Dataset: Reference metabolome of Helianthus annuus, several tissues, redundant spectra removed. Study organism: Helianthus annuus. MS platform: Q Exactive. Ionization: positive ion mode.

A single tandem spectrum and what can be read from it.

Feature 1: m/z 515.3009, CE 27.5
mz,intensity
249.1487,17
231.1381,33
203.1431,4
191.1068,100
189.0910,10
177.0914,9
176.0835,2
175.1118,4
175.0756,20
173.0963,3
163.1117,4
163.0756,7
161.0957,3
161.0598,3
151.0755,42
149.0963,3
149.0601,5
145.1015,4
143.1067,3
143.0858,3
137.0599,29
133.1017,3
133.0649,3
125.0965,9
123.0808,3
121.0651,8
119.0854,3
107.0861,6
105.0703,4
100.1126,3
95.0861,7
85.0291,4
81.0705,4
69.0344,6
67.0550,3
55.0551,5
Tentative composition C30H43O7+.
Annotated peaks: 249.1487 C15H21O3+ | 231.1381 C15H19O2+ | 191.1068 C12H15O2+ | 189.0910 C12H13O2+ | 177.0914 C11H13O2+ | 175.1118 C12H15O+ | 175.0756 C11H11O2+ | 163.0756 C10H11O2+ | 151.0755 C9H11O2+ | 149.0601 C9H9O2+ | 145.1015 C11H13+ | 137.0599 C8H9O2+ | 125.0965 C8H13O+ | 121.0651 C8H9O+ | 107.0861 C8H11+ | 95.0861 C7H11+ | 81.0705 C6H9+ | 69.0344 C4H5O+ | 55.0551 C4H7+
